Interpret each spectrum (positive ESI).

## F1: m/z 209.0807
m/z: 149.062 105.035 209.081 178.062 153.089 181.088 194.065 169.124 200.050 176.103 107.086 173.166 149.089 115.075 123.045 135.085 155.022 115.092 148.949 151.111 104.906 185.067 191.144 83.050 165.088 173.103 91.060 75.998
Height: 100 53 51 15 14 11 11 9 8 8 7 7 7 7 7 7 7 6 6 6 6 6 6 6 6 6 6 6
Best ion formula, uncertain: C11H13O4+. It comes off at 2.1 min.

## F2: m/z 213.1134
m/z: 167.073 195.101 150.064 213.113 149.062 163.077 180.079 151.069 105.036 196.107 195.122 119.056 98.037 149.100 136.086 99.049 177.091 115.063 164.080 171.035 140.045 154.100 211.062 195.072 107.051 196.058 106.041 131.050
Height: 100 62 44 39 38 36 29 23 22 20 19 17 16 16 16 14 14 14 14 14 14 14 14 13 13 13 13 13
Best ion formula, uncertain: C11H17O4+. This scan alone may not settle the call. Some main peaks are unassigned, so the spectrum may be mixed. It comes off at 2.2 min.

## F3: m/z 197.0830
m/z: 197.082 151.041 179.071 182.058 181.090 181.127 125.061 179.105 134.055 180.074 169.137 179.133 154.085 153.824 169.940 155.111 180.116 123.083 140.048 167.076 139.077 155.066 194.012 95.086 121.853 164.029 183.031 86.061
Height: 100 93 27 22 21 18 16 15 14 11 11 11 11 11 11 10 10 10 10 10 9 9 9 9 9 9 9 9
Losses from the precursor: H2O to 179.071, C2H6O to 151.041, C2H2O3 to 123.083. Fragments with one fitting formula: 95.086 C7H11+. Tentative formulas, best first: C11H9N4+ (score 0.11, explains 22%). It comes off at 2.2 min.

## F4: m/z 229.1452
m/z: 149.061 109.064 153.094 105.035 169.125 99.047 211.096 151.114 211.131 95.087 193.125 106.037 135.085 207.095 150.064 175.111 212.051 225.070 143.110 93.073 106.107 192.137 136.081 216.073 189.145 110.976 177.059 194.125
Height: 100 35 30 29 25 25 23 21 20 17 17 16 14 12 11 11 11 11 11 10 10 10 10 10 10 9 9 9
Composition C12H21O4+; not identified further. This scan alone may not settle the call. It comes off at 2.2 min.

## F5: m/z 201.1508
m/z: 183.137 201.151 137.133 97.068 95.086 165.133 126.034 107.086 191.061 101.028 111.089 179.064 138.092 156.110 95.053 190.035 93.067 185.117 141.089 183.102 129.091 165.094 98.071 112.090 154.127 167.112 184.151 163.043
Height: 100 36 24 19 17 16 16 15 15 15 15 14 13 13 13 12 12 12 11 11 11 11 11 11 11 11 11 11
Losses from the precursor: CH2O2 + H2O to 137.133. Fragments with one fitting formula: 137.133 C10H17+, 129.091 C7H13O2+, 95.086 C7H11+. It comes off at 2.3 min.

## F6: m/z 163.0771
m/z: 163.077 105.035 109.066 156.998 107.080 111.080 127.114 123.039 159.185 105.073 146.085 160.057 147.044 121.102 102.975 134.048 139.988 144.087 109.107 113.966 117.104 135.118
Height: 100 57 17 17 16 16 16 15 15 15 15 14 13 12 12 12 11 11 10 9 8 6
Unassigned. It comes off at 2.3 min.

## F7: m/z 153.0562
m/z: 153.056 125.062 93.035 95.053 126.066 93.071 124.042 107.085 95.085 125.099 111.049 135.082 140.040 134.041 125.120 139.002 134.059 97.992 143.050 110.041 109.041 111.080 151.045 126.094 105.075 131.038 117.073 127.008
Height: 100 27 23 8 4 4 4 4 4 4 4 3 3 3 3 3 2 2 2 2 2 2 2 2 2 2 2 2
Losses from the precursor: C2H4O2 to 93.035. It comes off at 2.3 min.

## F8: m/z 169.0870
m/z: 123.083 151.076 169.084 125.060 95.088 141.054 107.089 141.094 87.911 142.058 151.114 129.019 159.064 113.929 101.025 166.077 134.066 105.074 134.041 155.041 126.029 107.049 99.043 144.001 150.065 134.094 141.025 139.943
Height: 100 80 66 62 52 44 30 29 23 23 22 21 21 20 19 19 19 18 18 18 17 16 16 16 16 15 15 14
Composition C9H13O3+; not identified further. This scan alone may not settle the call. It comes off at 2.3 min.

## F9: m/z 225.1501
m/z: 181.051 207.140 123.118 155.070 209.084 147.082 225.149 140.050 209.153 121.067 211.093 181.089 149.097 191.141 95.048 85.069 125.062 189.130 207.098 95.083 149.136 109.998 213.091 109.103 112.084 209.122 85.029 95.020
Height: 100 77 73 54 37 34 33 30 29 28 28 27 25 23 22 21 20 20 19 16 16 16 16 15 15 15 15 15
Best ion formula, uncertain: C13H21O3+. This scan alone may not settle the call. Some main peaks are unassigned, so the spectrum may be mixed. It comes off at 2.3 min.

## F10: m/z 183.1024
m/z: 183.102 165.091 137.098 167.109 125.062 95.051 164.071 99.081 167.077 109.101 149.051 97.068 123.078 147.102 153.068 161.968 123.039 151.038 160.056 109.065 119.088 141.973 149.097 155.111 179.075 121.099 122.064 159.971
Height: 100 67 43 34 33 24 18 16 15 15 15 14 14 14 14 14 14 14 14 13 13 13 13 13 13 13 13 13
Best ion formula, uncertain: C10H15O3+. It comes off at 2.3 min.

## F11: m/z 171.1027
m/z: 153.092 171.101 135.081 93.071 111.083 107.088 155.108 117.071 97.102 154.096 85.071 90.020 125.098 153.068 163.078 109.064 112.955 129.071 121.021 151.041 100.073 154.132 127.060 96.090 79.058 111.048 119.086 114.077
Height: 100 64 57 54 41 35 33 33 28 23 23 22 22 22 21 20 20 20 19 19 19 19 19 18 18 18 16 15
Best ion formula, uncertain: C9H15O3+. This scan alone may not settle the call. Some main peaks are unassigned, so the spectrum may be mixed. It comes off at 2.4 min.

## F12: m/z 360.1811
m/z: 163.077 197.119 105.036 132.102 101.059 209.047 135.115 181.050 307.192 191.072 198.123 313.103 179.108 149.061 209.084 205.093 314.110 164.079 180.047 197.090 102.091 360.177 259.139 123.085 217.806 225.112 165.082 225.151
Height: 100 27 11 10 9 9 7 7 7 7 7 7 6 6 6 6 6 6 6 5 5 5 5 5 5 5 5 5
Best ion formula, uncertain: C20H26NO5+. Some main peaks are unassigned, so the spectrum may be mixed. It comes off at 2.4 min.

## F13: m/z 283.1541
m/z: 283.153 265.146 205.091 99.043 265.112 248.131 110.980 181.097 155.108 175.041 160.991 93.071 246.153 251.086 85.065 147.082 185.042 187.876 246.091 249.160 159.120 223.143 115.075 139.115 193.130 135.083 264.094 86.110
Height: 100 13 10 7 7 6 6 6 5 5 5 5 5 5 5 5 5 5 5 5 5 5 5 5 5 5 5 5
Best ion formula, uncertain: C15H23O5+. It comes off at 2.4 min.

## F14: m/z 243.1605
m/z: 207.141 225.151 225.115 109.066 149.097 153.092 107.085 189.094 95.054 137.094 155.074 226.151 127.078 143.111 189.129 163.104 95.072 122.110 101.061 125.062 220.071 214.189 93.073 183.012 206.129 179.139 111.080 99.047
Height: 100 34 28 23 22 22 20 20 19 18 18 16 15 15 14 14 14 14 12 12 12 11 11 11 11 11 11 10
Best ion formula, uncertain: C13H23O4+. This scan alone may not settle the call. Some main peaks are unassigned, so the spectrum may be mixed. It comes off at 2.4 min.

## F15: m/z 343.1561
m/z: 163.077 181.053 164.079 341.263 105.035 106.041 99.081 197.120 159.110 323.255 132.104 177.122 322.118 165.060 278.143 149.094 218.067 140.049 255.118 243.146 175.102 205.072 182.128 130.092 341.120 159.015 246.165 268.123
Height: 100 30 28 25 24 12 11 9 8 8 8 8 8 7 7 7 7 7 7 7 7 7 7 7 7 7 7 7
Composition C20H23O5+; not identified further. This scan alone may not settle the call. Some main peaks are unassigned, so the spectrum may be mixed. It comes off at 2.5 min.

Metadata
Sample origin: Homo sapiens
Mass spectrometer: maXis
Preparation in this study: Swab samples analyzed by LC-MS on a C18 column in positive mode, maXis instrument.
Method: C18 column, positive mode, maXis
Material: skin swab, foot
Study: Surferbiome London
Repository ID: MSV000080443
